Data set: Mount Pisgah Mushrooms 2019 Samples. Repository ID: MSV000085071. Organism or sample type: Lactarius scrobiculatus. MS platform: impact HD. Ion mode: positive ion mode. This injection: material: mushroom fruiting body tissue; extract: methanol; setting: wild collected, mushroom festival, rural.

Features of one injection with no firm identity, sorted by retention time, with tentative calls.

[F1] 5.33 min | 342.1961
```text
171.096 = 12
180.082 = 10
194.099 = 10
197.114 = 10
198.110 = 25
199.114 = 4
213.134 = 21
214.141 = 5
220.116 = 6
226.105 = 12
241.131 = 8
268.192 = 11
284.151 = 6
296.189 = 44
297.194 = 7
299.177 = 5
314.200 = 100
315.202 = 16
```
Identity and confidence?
Losses from the precursor: CO to 314.200, CH2O2 to 296.189.

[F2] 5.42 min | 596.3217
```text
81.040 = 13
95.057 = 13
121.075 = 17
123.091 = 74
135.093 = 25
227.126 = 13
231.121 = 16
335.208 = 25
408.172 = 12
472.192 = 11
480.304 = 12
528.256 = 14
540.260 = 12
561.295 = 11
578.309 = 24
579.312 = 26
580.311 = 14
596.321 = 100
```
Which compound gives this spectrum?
Losses from the precursor: H2O to 578.309, C4H8 to 540.260, C5H8 to 528.256. Low-mass fragments fit 123.091 C7H11N2+.

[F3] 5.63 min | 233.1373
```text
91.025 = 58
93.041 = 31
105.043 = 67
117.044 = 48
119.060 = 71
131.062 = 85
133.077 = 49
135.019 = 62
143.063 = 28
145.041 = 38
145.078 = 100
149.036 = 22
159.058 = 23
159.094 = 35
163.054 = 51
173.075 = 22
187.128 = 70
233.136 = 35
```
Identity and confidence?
Low-mass fragments fit 119.060 C7H7N2+, 117.044 C7H5N2+.

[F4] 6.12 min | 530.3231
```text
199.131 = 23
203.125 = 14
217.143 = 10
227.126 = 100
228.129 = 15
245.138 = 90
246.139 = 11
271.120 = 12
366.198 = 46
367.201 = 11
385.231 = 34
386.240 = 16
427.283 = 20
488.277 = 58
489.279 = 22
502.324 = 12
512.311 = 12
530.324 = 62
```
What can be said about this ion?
Losses from the precursor: H2O to 512.311, C3H6 to 488.277.

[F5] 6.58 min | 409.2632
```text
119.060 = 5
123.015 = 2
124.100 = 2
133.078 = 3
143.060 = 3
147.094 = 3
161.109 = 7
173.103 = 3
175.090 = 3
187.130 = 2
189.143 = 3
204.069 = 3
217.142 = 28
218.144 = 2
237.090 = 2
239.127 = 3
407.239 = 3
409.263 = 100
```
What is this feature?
Low-mass fragments fit 143.060 C9H7N2+, 119.060 C7H7N2+.

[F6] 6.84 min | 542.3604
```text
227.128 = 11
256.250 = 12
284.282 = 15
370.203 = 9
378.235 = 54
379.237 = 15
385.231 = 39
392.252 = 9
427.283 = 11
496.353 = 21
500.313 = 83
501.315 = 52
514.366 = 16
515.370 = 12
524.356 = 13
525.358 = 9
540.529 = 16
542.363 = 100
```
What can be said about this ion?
Losses from the precursor: CO to 514.366, C3H6 to 500.313, CH2O2 to 496.353.

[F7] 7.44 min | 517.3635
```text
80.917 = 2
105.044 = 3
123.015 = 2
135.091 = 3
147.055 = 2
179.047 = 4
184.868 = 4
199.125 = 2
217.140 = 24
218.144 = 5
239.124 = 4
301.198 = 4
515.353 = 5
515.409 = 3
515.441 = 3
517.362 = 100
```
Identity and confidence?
Low-mass fragments fit 135.091 C8H11N2+, 105.044 C6H5N2+.
